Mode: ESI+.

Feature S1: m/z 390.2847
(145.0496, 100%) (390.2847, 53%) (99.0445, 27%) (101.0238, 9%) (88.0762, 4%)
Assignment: Low-mass fragments fit 101.0238 C4H5O3+, 99.0445 C5H7O2+. No confident formula. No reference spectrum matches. Collision energy 27.5.

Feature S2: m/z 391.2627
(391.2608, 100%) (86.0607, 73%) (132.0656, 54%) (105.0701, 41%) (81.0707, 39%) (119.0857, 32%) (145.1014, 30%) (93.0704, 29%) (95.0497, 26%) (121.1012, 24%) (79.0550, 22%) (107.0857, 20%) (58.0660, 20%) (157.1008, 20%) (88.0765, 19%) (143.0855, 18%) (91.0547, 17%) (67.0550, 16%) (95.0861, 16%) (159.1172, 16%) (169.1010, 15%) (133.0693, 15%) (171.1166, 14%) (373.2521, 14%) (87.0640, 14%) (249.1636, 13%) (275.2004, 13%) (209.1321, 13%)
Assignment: Neutral losses: H2O to 373.2521. Candidate ion formulas, none certain: C19H39N2O4S+, score 0.88. If right, neutral C19H38N2O4S, [M+H]+. Under C19H39N2O4S+: assigned ions: 373.2521 C19H37N2O3S+, 275.2004 C18H27O2+, 249.1636 C11H25N2O2S+, 171.1166 C13H15+, 169.1010 C13H13+, 159.1172 C12H15+, 157.1008 C12H13+, 145.1014 C11H13+, 143.0855 C11H11+, 132.0656 C5H10NO3+, 121.1012 C9H13+, 119.0857 C9H11+, 107.0857 C8H11+, 105.0701 C8H9+, 95.0861 C7H11+, 95.0497 C6H7O+, 93.0704 C7H9+, 91.0547 C7H7+, 88.0765 C4H10NO+, 86.0607 C4H8NO+, 81.0707 C6H9+, 79.0550 C6H7+, 67.0550 C5H7+, 58.0660 C3H8N+. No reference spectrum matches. Collision energy 27.5.

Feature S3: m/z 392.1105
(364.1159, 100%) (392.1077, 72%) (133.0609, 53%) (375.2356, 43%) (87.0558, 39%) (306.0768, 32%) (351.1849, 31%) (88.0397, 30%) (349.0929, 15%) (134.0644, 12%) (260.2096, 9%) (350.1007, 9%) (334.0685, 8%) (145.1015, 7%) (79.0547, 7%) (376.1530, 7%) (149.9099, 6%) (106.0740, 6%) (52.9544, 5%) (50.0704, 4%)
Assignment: Neutral losses: CO to 364.1159. Low-mass fragments fit 145.1015 C11H13+, 88.0397 C3H6NO2+, 87.0558 C3H7N2O+, 79.0547 C6H7+. No confident formula. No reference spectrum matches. Collision energy 27.5.

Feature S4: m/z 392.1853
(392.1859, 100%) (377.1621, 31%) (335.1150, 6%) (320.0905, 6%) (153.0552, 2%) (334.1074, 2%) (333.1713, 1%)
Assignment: Ion formula probably C24H26NO4+. (p = 0.73). Collision energy 27.5.
Annotated peaks: 392.1859 C24H26NO4+ (precursor); 377.1621 C23H23NO4+•; 335.1150 C20H17NO4+•; 334.1074 C20H16NO4+ (C4H10 lost); 153.0552 C8H9O3+
Possible structures for C24H25NO4 [M+H]+ (probability): CC(=O)c1cn2c(cc1=O)-c1oc3c(OC4CC4)cccc3c1CC2C(C)(C)C 14%; none of these 86%

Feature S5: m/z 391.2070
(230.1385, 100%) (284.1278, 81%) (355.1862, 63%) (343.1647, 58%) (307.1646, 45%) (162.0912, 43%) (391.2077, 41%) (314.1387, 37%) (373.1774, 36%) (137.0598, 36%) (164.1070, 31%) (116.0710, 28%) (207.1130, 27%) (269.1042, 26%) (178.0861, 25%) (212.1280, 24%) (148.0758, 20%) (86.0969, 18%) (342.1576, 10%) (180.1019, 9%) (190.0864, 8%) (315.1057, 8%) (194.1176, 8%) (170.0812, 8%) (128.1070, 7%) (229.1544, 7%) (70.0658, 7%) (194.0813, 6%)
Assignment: Neutral losses: 2 H2O to 355.1862. Low-mass fragments fit 170.0812 C8H12NO3+, 164.1070 C10H14NO+, 128.1070 C7H14NO+, 116.0710 C5H10NO2+, 86.0969 C5H12N+, 70.0658 C4H8N+. Possible markers: 86.0969 (leucine or isoleucine immonium). Candidate ion formulas, none certain: C17H31N2O8+, score 0.12. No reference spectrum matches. Collision energy 27.5.

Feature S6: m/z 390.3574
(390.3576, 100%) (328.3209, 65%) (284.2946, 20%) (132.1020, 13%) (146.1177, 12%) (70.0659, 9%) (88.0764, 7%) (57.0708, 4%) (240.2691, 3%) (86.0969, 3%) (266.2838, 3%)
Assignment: Likely CCCCCCCCCCCCCCN(CCOCCO)CCOCCO or a close isomer (C22H47NO4, [M+H]+). Class: Organonitrogen compounds. (p = 0.75). Collision energy 27.5.
Annotated peaks: 390.3576 C22H48NO4+ (precursor); 328.3209 C20H42NO2+ (C2H6O2 lost); 284.2946 C18H38NO+ (C4H10O3 lost); 240.2691 C16H34N+ (C6H14O4 lost); 146.1177 C7H16NO2+; 132.1020 C6H14NO2+; 88.0764 C4H10NO+; 86.0969 C5H12N+; 70.0659 C4H8N+; 57.0708 C4H9+
Possible structures for C22H47NO4 [M+H]+ (probability): CCCCCCCCCCCCCCN(CCOCCO)CCOCCO 75%; none of these 25%

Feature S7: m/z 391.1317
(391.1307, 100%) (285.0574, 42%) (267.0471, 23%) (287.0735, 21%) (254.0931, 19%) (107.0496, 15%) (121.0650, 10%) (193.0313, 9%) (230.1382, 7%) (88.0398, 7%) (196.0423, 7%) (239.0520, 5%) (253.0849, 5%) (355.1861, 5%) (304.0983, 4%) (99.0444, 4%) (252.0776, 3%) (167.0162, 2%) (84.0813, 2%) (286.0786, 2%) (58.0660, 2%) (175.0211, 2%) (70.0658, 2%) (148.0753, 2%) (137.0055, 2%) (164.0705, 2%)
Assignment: Candidate ion formulas, none certain: C19H23N2O5S+, score 0.67. If right, neutral C19H22N2O5S, [M+H]+. Under C19H23N2O5S+: fragments: 304.0983 C19H14NO3+, 287.0735 C16H15O3S+, 285.0574 C16H13O3S+, 267.0471 C16H11O2S+, 253.0849 C8H17N2O5S+, 239.0520 C15H11OS+, 196.0423 C9H10NO2S+, 193.0313 C10H9O2S+, 175.0211 C10H7OS+, 167.0162 C8H7O2S+, 164.0705 C9H10NO2+, 148.0753 C9H10NO+, 137.0055 C7H5OS+, 121.0650 C8H9O+, 107.0496 C7H7O+, 99.0444 C5H7O2+, 88.0398 C3H6NO2+, 84.0813 C5H10N+, 70.0658 C4H8N+, 58.0660 C3H8N+. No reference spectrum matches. Collision energy 27.5.

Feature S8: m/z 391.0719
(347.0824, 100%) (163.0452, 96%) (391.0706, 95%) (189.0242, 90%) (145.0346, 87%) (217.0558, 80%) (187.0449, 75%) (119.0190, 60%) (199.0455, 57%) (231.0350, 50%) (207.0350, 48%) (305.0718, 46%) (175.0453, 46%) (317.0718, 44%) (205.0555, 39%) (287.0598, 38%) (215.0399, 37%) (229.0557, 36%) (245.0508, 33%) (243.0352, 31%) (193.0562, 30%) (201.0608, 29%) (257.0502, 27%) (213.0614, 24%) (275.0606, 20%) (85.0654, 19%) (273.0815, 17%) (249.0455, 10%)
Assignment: Neutral losses: CO2 to 347.0824, C2H2O3 to 317.0718, C3H2O3 to 305.0718, C6H8O6 to 215.0399. Low-mass fragments fit 85.0654 C5H9O+. No confident formula. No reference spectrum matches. Collision energy 27.5.

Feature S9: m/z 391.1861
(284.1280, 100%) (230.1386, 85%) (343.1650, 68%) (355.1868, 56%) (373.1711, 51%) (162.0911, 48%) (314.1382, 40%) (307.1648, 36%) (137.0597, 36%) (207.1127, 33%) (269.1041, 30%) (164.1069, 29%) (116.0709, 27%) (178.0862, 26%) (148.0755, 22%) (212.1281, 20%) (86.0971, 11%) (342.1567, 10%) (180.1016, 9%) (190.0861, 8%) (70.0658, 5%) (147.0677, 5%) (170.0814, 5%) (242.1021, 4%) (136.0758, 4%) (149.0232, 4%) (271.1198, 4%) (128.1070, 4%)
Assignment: Ion formula probably C20H27N2O6+. (p = 0.60). Collision energy 27.5.
Annotated peaks: 343.1650 C19H23N2O4+ (CH4O2 lost); 314.1382 C18H20NO4+ (C2H7NO2 lost); 307.1648 C16H23N2O4+ (C4H4O2 lost); 284.1280 C17H18NO3+ (C3H9NO3 lost); 269.1041 C16H15NO3+•; 242.1021 C11H16NO5+ (C9H11NO lost); 230.1386 C11H20NO4+ (C9H7NO2 lost); 212.1281 C11H18NO3+ (C9H9NO3 lost); 207.1127 C11H15N2O2+ (C9H12O4 lost); 190.0861 C11H12NO2+; 180.1016 C10H14NO2+; 178.0862 C10H12NO2+; 170.0814 C8H12NO3+; 164.1069 C10H14NO+; 162.0911 C10H12NO+; 149.0232 C8H5O3+; 148.0755 C9H10NO+; 137.0597 C8H9O2+; 136.0758 C8H10NO+; 128.1070 C7H14NO+; 116.0709 C5H10NO2+; 86.0971 C5H12N+; 70.0658 C4H8N+

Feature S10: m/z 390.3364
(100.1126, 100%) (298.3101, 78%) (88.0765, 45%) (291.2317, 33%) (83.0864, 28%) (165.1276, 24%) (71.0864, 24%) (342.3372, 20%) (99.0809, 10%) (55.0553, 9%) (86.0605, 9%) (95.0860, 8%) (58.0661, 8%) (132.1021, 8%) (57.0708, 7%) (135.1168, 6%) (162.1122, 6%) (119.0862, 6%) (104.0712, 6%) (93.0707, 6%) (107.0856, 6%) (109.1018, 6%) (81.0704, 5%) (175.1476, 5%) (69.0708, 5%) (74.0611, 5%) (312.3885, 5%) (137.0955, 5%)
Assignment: Ion formula probably C25H44NO2+. (p = 0.85). Collision energy 27.5.
Annotated peaks: 298.3101 C19H40NO+ (C6H4O lost); 291.2317 C19H31O2+ (C6H13N lost); 175.1476 C13H19+; 165.1276 C11H17O+; 137.0955 C9H13O+; 135.1168 C10H15+; 132.1021 C6H14NO2+; 119.0862 C9H11+; 109.1018 C8H13+; 107.0856 C8H11+; 104.0712 C4H10NO2+; 100.1126 C6H14N+; 99.0809 C6H11O+; 95.0860 C7H11+; 93.0707 C7H9+; 88.0765 C4H10NO+; 86.0605 C4H8NO+; 83.0864 C6H11+; 81.0704 C6H9+; 74.0611 C3H8NO+; 71.0864 C5H11+; 69.0708 C5H9+; 58.0661 C3H8N+; 57.0708 C4H9+; 55.0553 C4H7+

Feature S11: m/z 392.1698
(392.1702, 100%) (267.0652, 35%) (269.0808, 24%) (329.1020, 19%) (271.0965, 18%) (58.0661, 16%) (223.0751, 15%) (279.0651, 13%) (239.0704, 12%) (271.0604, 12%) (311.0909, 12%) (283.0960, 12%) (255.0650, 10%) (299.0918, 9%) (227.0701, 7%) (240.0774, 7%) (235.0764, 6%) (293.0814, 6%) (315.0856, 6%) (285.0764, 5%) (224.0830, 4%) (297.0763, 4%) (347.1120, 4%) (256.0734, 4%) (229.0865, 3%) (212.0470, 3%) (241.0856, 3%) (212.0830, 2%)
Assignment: Ion formula probably C20H26NO7+. (p = 0.78). Collision energy 27.5.
Annotated peaks: 392.1702 C20H26NO7+ (precursor); 347.1120 C18H19O7+ (C2H7N lost); 329.1020 C18H17O6+ (C2H9NO lost); 315.0856 C17H15O6+ (C3H11NO lost); 311.0909 C18H15O5+ (C2H11NO2 lost); 299.0918 C17H15O5+ (C3H11NO2 lost); 297.0763 C17H13O5+ (C3H13NO2 lost); 293.0814 C18H13O4+ (C2H13NO3 lost); 283.0960 C17H15O4+ (C3H11NO3 lost); 279.0651 C17H11O4+ (C3H15NO3 lost); 271.0965 C16H15O4+ (C4H11NO3 lost); 256.0734 C15H12O4+•; 241.0856 C15H13O3+ (C5H13NO4 lost); 240.0774 C15H12O3+•; 229.0865 C14H13O3+ (C6H13NO4 lost); 227.0701 C14H11O3+ (C6H15NO4 lost); 224.0830 C15H12O2+•; 58.0661 C3H8N+

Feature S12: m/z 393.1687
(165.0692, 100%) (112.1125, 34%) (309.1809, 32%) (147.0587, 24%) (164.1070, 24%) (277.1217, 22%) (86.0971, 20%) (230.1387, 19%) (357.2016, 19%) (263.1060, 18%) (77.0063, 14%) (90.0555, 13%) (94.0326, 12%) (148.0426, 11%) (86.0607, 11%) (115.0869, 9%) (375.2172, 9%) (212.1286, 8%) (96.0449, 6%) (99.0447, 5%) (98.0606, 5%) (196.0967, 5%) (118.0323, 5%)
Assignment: Low-mass fragments fit 164.1070 C10H14NO+, 115.0869 C5H11N2O+, 112.1125 C7H14N+, 99.0447 C5H7O2+, 98.0606 C5H8NO+, 96.0449 C5H6NO+, 90.0555 C3H8NO2+, 86.0971 C5H12N+, 86.0607 C4H8NO+. Possible markers: 86.0971 (leucine or isoleucine immonium). Candidate ion formulas, none certain: C16H29N2O7S+, score 0.45. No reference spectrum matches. Collision energy 27.5.

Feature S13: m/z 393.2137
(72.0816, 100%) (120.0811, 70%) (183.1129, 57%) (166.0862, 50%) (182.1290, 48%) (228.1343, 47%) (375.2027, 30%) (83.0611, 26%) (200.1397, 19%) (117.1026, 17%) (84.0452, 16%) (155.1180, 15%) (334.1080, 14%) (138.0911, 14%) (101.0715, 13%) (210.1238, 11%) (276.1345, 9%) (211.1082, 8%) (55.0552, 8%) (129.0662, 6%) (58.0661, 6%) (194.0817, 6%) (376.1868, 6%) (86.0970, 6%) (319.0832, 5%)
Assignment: [M+H]+ of C19H28N4O5; a weak lead is Gln-Val-Phe, CC(C)C(NC(=O)C(N)CCC(N)=O)C(=O)NC(Cc1ccccc1)C(=O)O or something close to it. Class: Polypeptides. (p = 0.51). Collision energy 27.5.
Annotated peaks: 376.1868 C19H26N3O5+ (NH3 lost); 375.2027 C19H27N4O4+ (H2O lost); 276.1345 C14H18N3O3+ (C5H11NO2 lost); 228.1343 C10H18N3O3+ (C9H11NO2 lost); 211.1082 C10H15N2O3+ (C9H14N2O2 lost); 210.1238 C10H16N3O2+ (C9H13NO3 lost); 200.1397 C9H18N3O2+ (C10H11NO3 lost); 194.0817 C10H12NO3+ (C9H17N3O2 lost); 183.1129 C9H15N2O2+; 182.1290 C9H16N3O+; 166.0862 C9H12NO2+; 155.1180 C8H15N2O+; 138.0911 C8H12NO+; 129.0662 C5H9N2O2+; 120.0811 C8H10N+; 117.1026 C5H13N2O+; 101.0715 C4H9N2O+; 86.0970 C5H12N+; 84.0452 C4H6NO+; 83.0611 C4H7N2+; 72.0816 C4H10N+; 58.0661 C3H8N+; 55.0552 C4H7+
Possible structures for C19H28N4O5 [M+H]+ (probability): Gln-Val-Phe, CC(C)C(NC(=O)C(N)CCC(N)=O)C(=O)NC(Cc1ccccc1)C(=O)O 51%; none of these 49%

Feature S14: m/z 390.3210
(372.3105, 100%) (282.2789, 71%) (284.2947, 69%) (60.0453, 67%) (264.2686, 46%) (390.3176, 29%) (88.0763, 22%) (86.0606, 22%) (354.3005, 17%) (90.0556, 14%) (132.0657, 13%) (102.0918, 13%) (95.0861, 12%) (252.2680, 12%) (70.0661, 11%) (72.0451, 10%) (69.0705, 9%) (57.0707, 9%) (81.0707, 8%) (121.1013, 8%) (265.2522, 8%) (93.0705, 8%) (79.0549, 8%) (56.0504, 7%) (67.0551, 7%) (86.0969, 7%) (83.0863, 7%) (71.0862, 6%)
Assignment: A weak lead: Cer 21:0;O4, C21H43NO5, [M+H]+. (p = 0.61). Collision energy 27.5.
Annotated peaks: 390.3176 C21H44NO5+ (precursor); 372.3105 C21H42NO4+ (H2O lost); 354.3005 C21H40NO3+ (2 H2O lost); 284.2947 C18H38NO+ (C3H6O4 lost); 282.2789 C18H36NO+ (C3H8O4 lost); 265.2522 C18H33O+ (C3H11NO4 lost); 264.2686 C18H34N+ (C3H10O5 lost); 252.2680 C17H34N+ (C4H10O5 lost); 132.0657 C5H10NO3+; 121.1013 C9H13+; 102.0918 C5H12NO+; 95.0861 C7H11+; 93.0705 C7H9+; 90.0556 C3H8NO2+; 88.0763 C4H10NO+; 86.0969 C5H12N+; 86.0606 C4H8NO+; 83.0863 C6H11+; 81.0707 C6H9+; 79.0549 C6H7+; 72.0451 C3H6NO+; 71.0862 C5H11+; 70.0661 C4H8N+; 69.0705 C5H9+; 67.0551 C5H7+; 60.0453 C2H6NO+; 57.0707 C4H9+; 56.0504 C3H6N+

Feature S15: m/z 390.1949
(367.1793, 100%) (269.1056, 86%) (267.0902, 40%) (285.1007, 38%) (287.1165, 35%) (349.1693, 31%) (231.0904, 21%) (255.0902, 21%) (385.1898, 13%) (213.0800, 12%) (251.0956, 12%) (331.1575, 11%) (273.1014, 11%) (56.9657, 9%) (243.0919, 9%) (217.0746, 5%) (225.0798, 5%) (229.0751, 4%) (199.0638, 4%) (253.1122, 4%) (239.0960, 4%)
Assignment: Likely metal adduct ion. (p = 0.69). Collision energy 27.5.

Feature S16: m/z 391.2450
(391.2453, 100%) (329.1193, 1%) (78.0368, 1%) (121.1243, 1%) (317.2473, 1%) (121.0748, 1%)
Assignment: Ion formula probably C21H36NaO5+. Collision energy 27.5.

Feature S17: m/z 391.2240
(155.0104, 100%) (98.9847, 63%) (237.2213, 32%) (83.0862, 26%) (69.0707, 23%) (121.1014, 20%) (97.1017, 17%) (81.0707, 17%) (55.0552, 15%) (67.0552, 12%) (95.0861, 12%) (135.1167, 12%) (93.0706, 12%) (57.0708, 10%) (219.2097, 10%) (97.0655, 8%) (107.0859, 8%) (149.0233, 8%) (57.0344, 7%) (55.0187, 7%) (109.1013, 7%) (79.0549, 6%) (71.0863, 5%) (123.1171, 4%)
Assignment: Ion formula probably C19H36O6P+. (p = 0.56). Collision energy 27.5.
Annotated peaks: 237.2213 C16H29O+ (C3H7O5P lost); 155.0104 C3H8O5P+; 149.0233 C8H5O3+; 135.1167 C10H15+; 123.1171 C9H15+; 121.1014 C9H13+; 109.1013 C8H13+; 107.0859 C8H11+; 98.9847 H4O4P+; 97.1017 C7H13+; 97.0655 C6H9O+; 95.0861 C7H11+; 93.0706 C7H9+; 83.0862 C6H11+; 81.0707 C6H9+; 79.0549 C6H7+; 71.0863 C5H11+; 69.0707 C5H9+; 67.0552 C5H7+; 57.0708 C4H9+; 57.0344 C3H5O+; 55.0552 C4H7+; 55.0187 C3H3O+

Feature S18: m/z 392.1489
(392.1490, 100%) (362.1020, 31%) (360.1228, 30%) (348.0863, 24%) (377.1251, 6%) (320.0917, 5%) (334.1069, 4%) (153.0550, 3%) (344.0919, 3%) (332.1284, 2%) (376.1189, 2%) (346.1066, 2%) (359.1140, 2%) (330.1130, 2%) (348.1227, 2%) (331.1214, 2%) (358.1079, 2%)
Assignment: Likely formula C23H22NO5 ([M]+, ion C23H22NO5+). (p = 0.71). Collision energy 27.5.
Annotated peaks: 392.1490 C23H22NO5+ (precursor); 377.1251 C22H19NO5+•; 376.1189 C22H18NO5+ (CH4 lost); 362.1020 C21H16NO5+ (C2H6 lost); 360.1228 C22H18NO4+ (CH4O lost); 358.1079 C22H16NO4+ (CH6O lost); 348.1227 C21H18NO4+ (C2H4O lost); 348.0863 C20H14NO5+ (C3H8 lost); 346.1066 C21H16NO4+ (C2H6O lost); 344.0919 C21H14NO4+ (C2H8O lost); 334.1069 C20H16NO4+ (C3H6O lost); 332.1284 C21H18NO3+ (C2H4O2 lost); 330.1130 C21H16NO3+ (C2H6O2 lost); 320.0917 C19H14NO4+ (C4H8O lost); 153.0550 C8H9O3+
Possible structures for C23H22NO5 [M]+ (probability): CCC(=O)c1c2[n+](cc3c(OC)c(OC)ccc13)CCc1cc3c(cc1-2)OCO3 (in silico) 11%; none of these 89%

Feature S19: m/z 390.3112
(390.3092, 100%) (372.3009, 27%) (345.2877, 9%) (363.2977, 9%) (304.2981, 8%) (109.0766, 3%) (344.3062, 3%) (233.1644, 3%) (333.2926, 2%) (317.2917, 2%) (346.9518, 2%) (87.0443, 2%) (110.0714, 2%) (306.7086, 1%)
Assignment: Neutral losses: H2O to 372.3009, CH2O2 to 344.3062. Low-mass fragments fit 110.0714 C5H8N3+, 109.0766 C6H9N2+, 87.0443 C4H7O2+. No confident formula. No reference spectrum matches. Collision energy 27.5.

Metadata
Study organism: Coptis chinensis
Instrument: Q Exactive
Dataset: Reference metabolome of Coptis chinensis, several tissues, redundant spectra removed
